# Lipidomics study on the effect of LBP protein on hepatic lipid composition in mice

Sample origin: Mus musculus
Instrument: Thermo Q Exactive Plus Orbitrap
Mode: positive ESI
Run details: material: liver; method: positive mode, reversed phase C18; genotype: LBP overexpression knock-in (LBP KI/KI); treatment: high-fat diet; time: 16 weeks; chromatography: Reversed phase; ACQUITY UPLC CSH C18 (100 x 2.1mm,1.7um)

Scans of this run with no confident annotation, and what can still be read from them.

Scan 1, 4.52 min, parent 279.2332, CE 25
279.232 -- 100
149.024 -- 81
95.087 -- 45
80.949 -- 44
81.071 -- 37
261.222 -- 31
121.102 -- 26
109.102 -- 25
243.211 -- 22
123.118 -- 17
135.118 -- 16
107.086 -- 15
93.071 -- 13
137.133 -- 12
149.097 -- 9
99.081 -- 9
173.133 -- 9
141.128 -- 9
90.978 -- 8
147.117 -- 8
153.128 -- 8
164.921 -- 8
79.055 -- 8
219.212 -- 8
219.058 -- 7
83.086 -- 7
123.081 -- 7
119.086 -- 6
Ion formula C18H31O2+; adduct and structure open. Class: Fatty Acyls. (p = 1.00) The spectrum may be mixed.
Peak formulas, by exact mass: 79.055: C6H7+; 81.071: C6H9+; 83.086: C6H11+; 93.071: C7H9+; 95.087: C7H11+; 99.081: C6H11O+; 107.086: C8H11+; 109.102: C8H13+; 119.086: C9H11+; 121.102: C9H13+; 123.081: C8H11O+; 123.118: C9H15+; 135.118: C10H15+; 137.133: C10H17+; 141.128: C9H17O+; 147.117: C11H15+; 149.097: C10H13O+; 153.128: C10H17O+; 219.212: C16H27+; 279.232: C18H31O2+ precursor

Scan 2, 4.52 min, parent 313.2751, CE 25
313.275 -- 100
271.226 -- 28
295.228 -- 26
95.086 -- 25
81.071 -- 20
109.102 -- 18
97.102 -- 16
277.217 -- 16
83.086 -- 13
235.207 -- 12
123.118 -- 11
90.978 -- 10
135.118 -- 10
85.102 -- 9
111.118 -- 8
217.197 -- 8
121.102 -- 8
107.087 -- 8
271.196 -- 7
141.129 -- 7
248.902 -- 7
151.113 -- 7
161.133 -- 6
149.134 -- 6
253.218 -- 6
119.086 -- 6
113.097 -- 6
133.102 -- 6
Ion formula C19H37O3+; adduct and structure open. Possibly formed in the source. (p = 0.99) The spectrum may be mixed.
Peak formulas, by exact mass: 81.071: C6H9+; 83.086: C6H11+; 85.102: C6H13+; 95.086: C7H11+; 97.102: C7H13+; 107.087: C8H11+; 109.102: C8H13+; 111.118: C8H15+; 113.097: C7H13O+; 119.086: C9H11+; 121.102: C9H13+; 123.118: C9H15+; 133.102: C10H13+; 135.118: C10H15+; 141.129: C9H17O+; 149.134: C11H17+; 151.113: C10H15O+; 217.197: C16H25+; 235.207: C16H27O+; 253.218: C16H29O2+; 313.275: C19H37O3+ precursor

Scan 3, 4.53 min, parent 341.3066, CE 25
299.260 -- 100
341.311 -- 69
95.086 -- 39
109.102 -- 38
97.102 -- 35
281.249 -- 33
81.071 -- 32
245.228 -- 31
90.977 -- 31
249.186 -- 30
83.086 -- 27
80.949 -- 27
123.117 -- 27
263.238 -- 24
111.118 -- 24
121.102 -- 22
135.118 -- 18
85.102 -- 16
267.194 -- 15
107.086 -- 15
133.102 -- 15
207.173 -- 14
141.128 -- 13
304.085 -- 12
Precursor loses C3H6 to 299.260. Candidate ion formulas, none certain: C21H41O3+ 0.77. Assuming C21H41O3+: assigned ions: 299.260 C18H35O3+, 281.249 C18H33O2+, 245.228 C18H29+, 141.128 C9H17O+, 135.118 C10H15+, 133.102 C10H13+, 123.117 C9H15+, 121.102 C9H13+, 111.118 C8H15+, 109.102 C8H13+, 107.086 C8H11+, 97.102 C7H13+, 95.086 C7H11+, 85.102 C6H13+, 83.086 C6H11+, 81.071 C6H9+. The spectrum may be mixed.

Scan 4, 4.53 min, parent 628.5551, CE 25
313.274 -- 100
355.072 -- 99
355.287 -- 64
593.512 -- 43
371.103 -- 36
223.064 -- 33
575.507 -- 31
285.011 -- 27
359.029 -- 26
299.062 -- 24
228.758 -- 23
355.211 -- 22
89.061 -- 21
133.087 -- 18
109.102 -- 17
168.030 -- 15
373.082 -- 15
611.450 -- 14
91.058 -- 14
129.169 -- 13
Likely siloxane background ion. (p = 0.95)

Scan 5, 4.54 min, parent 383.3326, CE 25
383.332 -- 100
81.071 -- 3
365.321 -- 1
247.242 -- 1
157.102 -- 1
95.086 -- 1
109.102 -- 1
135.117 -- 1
[M+H]+ of C27H42O; best candidate, uncertain: 3,5-cholestadien-7-one, CC(C)CCCC(C)C1CCC2C3C(=O)C=C4C=CCCC4(C)C3CCC12C. Class: Steroids and steroid derivatives. (p = 0.51).
Peak formulas, by exact mass: 81.071: C6H9+; 95.086: C7H11+; 109.102: C8H13+; 135.117: C10H15+; 157.102: C12H13+; 383.332: C27H43O+ precursor
Candidates, with the chance of each: 0.51 3,5-cholestadien-7-one, CC(C)CCCC(C)C1CCC2C3C(=O)C=C4C=CCCC4(C)C3CCC12C as [M+H]+; 0.13 CC(C)CCCC(C)C1CCC2C3=CC=C4CC(=O)CCC4(C)C3CCC21C as [M+H]+; 0.04 7-Oxocholesterol, CC(C)CCCC(C)C1CCC2C3C(=O)C=C4CC(O)CCC4(C)C3CCC12C as [M+H-H2O]+; 0.04 CC(C)CCCC(C)C1CCC2C3C(C=O)=C4C=CCCC4(C)C3CCC12C as [M+H]+; 0.28 other

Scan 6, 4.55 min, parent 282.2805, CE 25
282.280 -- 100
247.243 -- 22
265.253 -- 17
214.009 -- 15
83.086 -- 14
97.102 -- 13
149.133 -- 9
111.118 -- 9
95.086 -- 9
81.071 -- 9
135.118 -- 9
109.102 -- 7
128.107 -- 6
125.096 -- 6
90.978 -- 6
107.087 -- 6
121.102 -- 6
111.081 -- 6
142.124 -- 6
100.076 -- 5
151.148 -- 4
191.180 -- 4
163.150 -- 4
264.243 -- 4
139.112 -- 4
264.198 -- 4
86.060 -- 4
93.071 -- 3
Ion formula C18H36NO+; adduct and structure open. Class: Fatty Acyls. (p = 1.00).
Peak formulas, by exact mass: 81.071: C6H9+; 83.086: C6H11+; 86.060: C4H8NO+; 93.071: C7H9+; 95.086: C7H11+; 97.102: C7H13+; 100.076: C5H10NO+; 107.087: C8H11+; 109.102: C8H13+; 111.081: C7H11O+; 111.118: C8H15+; 121.102: C9H13+; 125.096: C8H13O+; 128.107: C7H14NO+; 135.118: C10H15+; 142.124: C8H16NO+; 149.133: C11H17+; 247.243: C18H31+; 282.280: C18H36NO+ precursor

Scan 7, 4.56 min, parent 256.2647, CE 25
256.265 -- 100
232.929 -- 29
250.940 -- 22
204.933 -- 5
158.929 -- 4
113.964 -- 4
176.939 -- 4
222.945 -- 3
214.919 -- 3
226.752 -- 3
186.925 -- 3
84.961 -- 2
Likely inorganic or metal-containing ion. (p = 0.80) The spectrum may be mixed.

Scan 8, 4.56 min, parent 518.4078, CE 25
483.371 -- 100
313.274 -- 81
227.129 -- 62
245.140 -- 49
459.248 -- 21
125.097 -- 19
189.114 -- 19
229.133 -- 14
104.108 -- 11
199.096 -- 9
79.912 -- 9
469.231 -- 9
Tentative composition C28H56NO7+.
Peak formulas, by exact mass: 125.097: C8H13O+; 189.114: C9H17O4+; 227.129: C12H19O4+; 245.140: C12H21O5+; 483.371: C28H51O6+

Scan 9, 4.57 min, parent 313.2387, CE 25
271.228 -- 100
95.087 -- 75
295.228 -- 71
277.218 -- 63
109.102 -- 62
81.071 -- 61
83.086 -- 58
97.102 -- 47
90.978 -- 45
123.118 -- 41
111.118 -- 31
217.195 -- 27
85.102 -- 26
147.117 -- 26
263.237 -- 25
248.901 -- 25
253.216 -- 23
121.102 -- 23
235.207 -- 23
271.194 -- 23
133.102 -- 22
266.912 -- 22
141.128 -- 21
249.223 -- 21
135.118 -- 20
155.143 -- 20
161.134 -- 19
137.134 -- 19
Ion formula C18H33O4+; adduct and structure open. (p = 1.00) The spectrum may be mixed.
Peak formulas, by exact mass: 81.071: C6H9+; 83.086: C6H11+; 85.102: C6H13+; 95.087: C7H11+; 97.102: C7H13+; 109.102: C8H13+; 111.118: C8H15+; 121.102: C9H13+; 123.118: C9H15+; 133.102: C10H13+; 135.118: C10H15+; 137.134: C10H17+; 141.128: C9H17O+; 147.117: C11H15+; 161.134: C12H17+; 235.207: C16H27O+; 249.223: C17H29O+; 271.194: C15H27O4+; 277.218: C18H29O2+

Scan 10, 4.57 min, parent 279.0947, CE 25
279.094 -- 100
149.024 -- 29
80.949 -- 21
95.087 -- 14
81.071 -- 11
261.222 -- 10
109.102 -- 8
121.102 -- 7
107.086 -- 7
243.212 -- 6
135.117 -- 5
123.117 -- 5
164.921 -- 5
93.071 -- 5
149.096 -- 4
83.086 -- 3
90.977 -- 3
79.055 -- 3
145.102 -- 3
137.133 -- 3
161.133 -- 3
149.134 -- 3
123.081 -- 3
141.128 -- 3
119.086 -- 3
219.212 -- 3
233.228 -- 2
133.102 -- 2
Tentative composition C18H16OP+. This spectrum alone may not be enough to confirm it. The spectrum may be mixed.

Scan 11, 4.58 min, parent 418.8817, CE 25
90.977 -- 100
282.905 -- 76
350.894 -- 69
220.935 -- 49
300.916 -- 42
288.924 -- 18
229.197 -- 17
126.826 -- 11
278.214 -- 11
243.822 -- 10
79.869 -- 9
Likely inorganic or metal-containing ion. (p = 0.80)

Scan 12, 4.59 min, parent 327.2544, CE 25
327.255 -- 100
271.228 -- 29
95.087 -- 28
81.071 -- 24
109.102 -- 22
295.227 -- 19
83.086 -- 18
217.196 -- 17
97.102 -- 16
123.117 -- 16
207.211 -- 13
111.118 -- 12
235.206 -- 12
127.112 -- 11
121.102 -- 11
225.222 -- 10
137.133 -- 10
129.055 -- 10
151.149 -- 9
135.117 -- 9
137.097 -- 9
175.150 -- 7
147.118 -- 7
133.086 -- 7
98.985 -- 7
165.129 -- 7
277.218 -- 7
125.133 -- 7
Ion formula C19H35O4+; adduct and structure open. (p = 0.97).
Peak formulas, by exact mass: 81.071: C6H9+; 83.086: C6H11+; 95.087: C7H11+; 97.102: C7H13+; 109.102: C8H13+; 111.118: C8H15+; 121.102: C9H13+; 123.117: C9H15+; 125.133: C9H17+; 127.112: C8H15O+; 129.055: C6H9O3+; 135.117: C10H15+; 137.097: C9H13O+; 137.133: C10H17+; 147.118: C11H15+; 151.149: C11H19+; 165.129: C11H17O+; 175.150: C13H19+; 217.196: C16H25+; 277.218: C18H29O2+; 327.255: C19H35O4+ precursor

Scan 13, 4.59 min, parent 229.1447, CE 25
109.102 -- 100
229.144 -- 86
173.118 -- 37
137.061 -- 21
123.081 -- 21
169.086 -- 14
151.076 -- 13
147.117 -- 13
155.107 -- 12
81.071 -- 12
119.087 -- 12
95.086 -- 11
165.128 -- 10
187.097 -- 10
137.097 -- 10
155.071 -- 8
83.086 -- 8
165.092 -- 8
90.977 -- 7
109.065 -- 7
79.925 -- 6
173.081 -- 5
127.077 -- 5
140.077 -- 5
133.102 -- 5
Precursor loses C3H6 to 187.097, CH2O2 + H2O to 165.128. Fragments with one fitting formula: 127.077 C7H11O2+, 123.081 C8H11O+, 109.102 C8H13+, 95.086 C7H11+, 83.086 C6H11+, 81.071 C6H9+. Candidate ion formulas, none certain: C12H21O4+ 0.47.

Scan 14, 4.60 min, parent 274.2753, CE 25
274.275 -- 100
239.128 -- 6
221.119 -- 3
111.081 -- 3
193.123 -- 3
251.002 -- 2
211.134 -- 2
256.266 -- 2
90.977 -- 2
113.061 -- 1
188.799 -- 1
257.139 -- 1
Tentative composition C16H36NO2+.

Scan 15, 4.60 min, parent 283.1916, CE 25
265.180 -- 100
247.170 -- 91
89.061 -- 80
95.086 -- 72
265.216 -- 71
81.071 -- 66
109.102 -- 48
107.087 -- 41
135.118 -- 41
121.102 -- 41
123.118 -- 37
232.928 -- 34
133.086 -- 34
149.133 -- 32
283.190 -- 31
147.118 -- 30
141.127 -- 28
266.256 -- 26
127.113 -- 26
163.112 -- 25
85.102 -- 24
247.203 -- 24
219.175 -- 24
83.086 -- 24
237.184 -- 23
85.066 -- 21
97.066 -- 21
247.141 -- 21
Ion C16H27O4+, likely [M+H]+ of C16H26O4; structure open. (p = 0.83) The spectrum may be mixed.
Peak formulas, by exact mass: 81.071: C6H9+; 83.086: C6H11+; 85.066: C5H9O+; 85.102: C6H13+; 95.086: C7H11+; 97.066: C6H9O+; 107.087: C8H11+; 109.102: C8H13+; 121.102: C9H13+; 123.118: C9H15+; 127.113: C8H15O+; 135.118: C10H15+; 147.118: C11H15+; 149.133: C11H17+; 283.190: C16H27O4+ precursor

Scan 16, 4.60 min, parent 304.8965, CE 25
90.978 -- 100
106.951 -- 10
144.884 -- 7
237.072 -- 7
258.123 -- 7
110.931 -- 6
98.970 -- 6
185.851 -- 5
Likely inorganic or metal-containing ion. A better scan would help confirm this. (p = 0.78)

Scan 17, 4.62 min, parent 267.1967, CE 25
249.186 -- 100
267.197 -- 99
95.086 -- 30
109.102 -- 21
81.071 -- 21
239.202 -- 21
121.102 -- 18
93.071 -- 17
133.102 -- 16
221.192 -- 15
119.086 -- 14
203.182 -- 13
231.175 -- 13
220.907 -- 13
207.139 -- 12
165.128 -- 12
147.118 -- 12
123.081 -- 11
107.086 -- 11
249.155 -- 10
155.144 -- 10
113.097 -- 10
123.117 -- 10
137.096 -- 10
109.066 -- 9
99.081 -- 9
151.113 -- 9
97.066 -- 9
Ion formula C16H27O3+; adduct and structure open. (p = 1.00).
Peak formulas, by exact mass: 81.071: C6H9+; 93.071: C7H9+; 95.086: C7H11+; 97.066: C6H9O+; 99.081: C6H11O+; 107.086: C8H11+; 109.066: C7H9O+; 109.102: C8H13+; 113.097: C7H13O+; 119.086: C9H11+; 121.102: C9H13+; 123.081: C8H11O+; 123.117: C9H15+; 133.102: C10H13+; 137.096: C9H13O+; 147.118: C11H15+; 151.113: C10H15O+; 155.144: C10H19O+; 165.128: C11H17O+; 203.182: C15H23+; 207.139: C13H19O2+; 221.192: C15H25O+; 239.202: C15H27O2+; 267.197: C16H27O3+ precursor

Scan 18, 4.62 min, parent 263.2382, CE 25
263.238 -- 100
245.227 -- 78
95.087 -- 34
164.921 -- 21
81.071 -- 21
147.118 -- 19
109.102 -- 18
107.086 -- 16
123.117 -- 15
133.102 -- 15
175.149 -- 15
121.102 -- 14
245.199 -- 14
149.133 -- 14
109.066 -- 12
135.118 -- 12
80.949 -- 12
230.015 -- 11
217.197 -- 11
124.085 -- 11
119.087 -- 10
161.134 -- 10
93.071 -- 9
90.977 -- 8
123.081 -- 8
Ion formula C18H31O+; adduct and structure open. Class: Fatty Acyls. (p = 1.00).
Peak formulas, by exact mass: 81.071: C6H9+; 93.071: C7H9+; 95.087: C7H11+; 107.086: C8H11+; 109.066: C7H9O+; 109.102: C8H13+; 119.087: C9H11+; 121.102: C9H13+; 123.081: C8H11O+; 123.117: C9H15+; 133.102: C10H13+; 135.118: C10H15+; 147.118: C11H15+; 149.133: C11H17+; 161.134: C12H17+; 175.149: C13H19+; 217.197: C16H25+; 263.238: C18H31O+ precursor

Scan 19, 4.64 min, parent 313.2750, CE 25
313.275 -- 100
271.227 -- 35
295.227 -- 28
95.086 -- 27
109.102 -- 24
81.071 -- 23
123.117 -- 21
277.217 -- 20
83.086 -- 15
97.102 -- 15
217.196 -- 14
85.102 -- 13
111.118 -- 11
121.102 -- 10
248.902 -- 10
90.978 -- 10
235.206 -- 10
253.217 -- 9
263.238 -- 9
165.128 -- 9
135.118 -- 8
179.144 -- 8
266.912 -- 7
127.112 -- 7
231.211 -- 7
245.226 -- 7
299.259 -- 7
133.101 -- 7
Ion formula C19H37O3+; adduct and structure open. Possibly formed in the source. (p = 0.99).
Peak formulas, by exact mass: 81.071: C6H9+; 83.086: C6H11+; 85.102: C6H13+; 95.086: C7H11+; 97.102: C7H13+; 109.102: C8H13+; 111.118: C8H15+; 121.102: C9H13+; 123.117: C9H15+; 127.112: C8H15O+; 135.118: C10H15+; 165.128: C11H17O+; 263.238: C18H31O+; 313.275: C19H37O3+ precursor
